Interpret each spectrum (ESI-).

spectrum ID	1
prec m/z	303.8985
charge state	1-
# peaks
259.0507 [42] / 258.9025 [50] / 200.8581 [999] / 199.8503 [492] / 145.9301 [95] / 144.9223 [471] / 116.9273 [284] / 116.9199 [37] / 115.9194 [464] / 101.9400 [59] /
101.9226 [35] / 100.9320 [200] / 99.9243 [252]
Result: Reads as inorganic or metal-containing ion. (p = 0.80). Observed at 1.4 min. Collision energy 21.5.

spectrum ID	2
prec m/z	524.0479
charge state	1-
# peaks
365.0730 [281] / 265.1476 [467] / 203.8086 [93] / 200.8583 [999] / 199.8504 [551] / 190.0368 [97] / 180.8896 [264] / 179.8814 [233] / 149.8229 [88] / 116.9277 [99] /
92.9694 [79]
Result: Reads as inorganic or metal-containing ion. (p = 0.80). Observed at 1.4 min. Collision energy 21.5.

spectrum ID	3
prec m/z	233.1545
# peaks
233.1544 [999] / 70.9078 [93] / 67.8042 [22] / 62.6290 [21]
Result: Best ion formula, uncertain: C15H21O2-. Another ion of the same compound would help confirm this. Observed at 1.4 min. Collision energy 21.5.

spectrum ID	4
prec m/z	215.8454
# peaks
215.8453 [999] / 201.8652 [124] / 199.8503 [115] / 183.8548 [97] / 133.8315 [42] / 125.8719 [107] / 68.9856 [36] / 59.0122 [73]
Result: Reads as inorganic or metal-containing ion. (p = 0.80). Observed at 1.4 min. Collision energy 21.5.

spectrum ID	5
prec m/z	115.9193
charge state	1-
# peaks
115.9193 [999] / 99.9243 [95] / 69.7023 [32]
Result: Reads as inorganic or metal-containing ion. A better scan would help confirm this. (p = 0.78). Observed at 1.4 min. Collision energy 21.5.

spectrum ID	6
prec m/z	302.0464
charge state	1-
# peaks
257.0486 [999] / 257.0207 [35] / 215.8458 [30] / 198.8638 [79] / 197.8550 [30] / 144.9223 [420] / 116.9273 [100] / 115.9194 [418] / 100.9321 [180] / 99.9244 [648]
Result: Reads as inorganic or metal-containing ion. (p = 0.80). Observed at 1.4 min. Collision energy 21.5.

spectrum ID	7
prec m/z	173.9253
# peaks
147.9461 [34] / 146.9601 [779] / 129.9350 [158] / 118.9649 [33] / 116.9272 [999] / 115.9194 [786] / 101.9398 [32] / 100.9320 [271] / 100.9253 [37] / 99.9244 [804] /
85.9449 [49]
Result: Reads as inorganic or metal-containing ion. (p = 0.80). Observed at 1.4 min. Collision energy 21.5.

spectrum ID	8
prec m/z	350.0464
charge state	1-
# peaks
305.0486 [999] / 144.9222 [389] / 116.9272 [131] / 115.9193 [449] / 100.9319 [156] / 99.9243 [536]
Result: Reads as inorganic or metal-containing ion. (p = 0.80). Observed at 1.5 min. Collision energy 21.5.

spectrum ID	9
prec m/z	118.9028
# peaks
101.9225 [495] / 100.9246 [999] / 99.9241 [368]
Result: Reads as inorganic or metal-containing ion. A better scan would help confirm this. (p = 0.78) The spectrum may be mixed. Observed at 1.5 min. Collision energy 21.5.

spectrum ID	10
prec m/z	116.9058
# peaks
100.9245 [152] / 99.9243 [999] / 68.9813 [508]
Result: Reads as inorganic or metal-containing ion. (p = 0.80) The spectrum may be mixed. Observed at 1.5 min. Collision energy 21.5.

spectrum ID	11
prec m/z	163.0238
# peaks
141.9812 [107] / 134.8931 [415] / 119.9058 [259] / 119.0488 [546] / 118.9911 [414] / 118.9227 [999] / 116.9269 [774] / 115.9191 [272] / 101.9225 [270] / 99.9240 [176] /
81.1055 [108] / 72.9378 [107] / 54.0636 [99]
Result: Reads as inorganic or metal-containing ion. (p = 0.80). Observed at 1.5 min. Collision energy 21.5.

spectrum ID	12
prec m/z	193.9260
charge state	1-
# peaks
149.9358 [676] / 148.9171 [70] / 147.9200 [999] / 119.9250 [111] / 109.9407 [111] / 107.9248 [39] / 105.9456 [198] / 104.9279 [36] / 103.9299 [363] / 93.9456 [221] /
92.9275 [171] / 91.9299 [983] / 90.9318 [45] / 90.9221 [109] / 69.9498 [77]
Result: Reads as inorganic or metal-containing ion. (p = 0.80). Observed at 1.5 min. Collision energy 21.5.

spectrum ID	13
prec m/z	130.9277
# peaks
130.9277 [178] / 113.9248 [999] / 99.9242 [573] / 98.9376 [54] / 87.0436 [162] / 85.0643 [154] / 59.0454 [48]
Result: Reads as inorganic or metal-containing ion. (p = 0.80). Observed at 1.5 min. Collision energy 21.5.

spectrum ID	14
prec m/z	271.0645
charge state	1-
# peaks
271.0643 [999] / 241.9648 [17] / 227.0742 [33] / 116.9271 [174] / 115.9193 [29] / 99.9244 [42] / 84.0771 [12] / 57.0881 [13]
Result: Reads as inorganic or metal-containing ion. (p = 0.80). Observed at 1.5 min. Collision energy 21.5.

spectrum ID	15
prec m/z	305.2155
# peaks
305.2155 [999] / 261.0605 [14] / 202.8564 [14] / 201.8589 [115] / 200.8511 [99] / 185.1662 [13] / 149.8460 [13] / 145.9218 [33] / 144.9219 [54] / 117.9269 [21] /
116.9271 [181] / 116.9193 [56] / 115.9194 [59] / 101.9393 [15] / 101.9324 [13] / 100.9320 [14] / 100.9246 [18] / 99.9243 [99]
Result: Best ion formula, uncertain: C16H33O3S-. The spectrum may be mixed. Observed at 1.5 min. Collision energy 21.5.

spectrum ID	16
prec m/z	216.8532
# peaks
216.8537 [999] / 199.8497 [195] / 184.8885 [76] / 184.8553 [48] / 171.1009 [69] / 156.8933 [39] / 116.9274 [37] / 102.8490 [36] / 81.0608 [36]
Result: Reads as inorganic or metal-containing ion. (p = 0.80). Observed at 1.5 min. Collision energy 21.5.

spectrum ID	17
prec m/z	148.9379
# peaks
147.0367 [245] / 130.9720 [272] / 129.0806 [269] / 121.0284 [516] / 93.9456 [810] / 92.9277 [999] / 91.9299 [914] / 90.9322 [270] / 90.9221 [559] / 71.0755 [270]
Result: Reads as inorganic or metal-containing ion. (p = 0.80) The spectrum may be mixed. Observed at 1.5 min. Collision energy 21.5.

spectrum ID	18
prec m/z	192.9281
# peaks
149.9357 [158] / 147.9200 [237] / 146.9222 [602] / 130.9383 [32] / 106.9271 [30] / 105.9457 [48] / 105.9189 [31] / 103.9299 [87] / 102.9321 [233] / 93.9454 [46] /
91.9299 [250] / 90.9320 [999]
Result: Reads as inorganic or metal-containing ion. (p = 0.80). Observed at 1.5 min. Collision energy 21.5.

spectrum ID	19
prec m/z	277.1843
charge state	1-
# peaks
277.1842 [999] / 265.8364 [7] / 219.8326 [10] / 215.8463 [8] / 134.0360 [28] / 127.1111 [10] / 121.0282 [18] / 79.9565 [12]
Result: Best ion formula, uncertain: C14H29O3S-. Observed at 1.5 min. Collision energy 21.5.

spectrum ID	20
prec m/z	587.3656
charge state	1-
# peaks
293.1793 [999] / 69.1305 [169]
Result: The ion is C28H59O8S2-. Another ion of the same compound would help confirm this. (p = 0.98). Observed at 1.5 min. Collision energy 21.5.
Fragment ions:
  293.1793 = C14H29O4S-

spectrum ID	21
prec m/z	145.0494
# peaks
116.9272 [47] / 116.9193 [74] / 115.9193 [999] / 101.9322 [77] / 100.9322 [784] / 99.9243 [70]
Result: Reads as inorganic or metal-containing ion. (p = 0.80) The spectrum may be mixed. Observed at 1.5 min. Collision energy 21.5.

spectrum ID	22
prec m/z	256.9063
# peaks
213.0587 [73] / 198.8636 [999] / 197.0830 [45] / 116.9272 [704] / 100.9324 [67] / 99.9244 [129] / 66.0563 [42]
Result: Reads as inorganic or metal-containing ion. (p = 0.80) The spectrum may be mixed. Observed at 1.5 min. Collision energy 21.5.

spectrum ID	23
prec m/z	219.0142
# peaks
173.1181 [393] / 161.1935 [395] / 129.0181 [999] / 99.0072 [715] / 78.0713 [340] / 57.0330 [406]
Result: Best ion formula, uncertain: C7H7O8-. A better scan would help confirm this. Observed at 1.5 min. Collision energy 21.5.

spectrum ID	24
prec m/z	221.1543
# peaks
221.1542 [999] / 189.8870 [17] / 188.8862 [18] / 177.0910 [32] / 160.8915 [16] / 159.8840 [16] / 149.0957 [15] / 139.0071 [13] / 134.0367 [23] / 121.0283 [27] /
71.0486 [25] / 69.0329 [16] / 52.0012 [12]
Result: Best ion formula, uncertain: C14H21O2-. A better scan would help confirm this. Observed at 1.6 min. Collision energy 21.5.

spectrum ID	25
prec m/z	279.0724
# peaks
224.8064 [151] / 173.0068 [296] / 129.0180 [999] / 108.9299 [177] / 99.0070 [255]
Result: Best ion formula, uncertain: C10H15O9-. A better scan would help confirm this. The spectrum may be mixed. Observed at 1.6 min. Collision energy 21.5.

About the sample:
Organism or sample type: Solanum lycopersicum
Instrument: Thermo Q Exactive Plus Orbitrap
Preparation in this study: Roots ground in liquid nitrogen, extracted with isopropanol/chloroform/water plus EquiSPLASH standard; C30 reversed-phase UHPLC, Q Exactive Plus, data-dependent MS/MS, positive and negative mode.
Strain: Moneymaker
Extract: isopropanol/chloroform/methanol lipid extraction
Material: roots
Method: C30 reversed phase, negative mode
Treatment: control (no waterlogging)
Dataset: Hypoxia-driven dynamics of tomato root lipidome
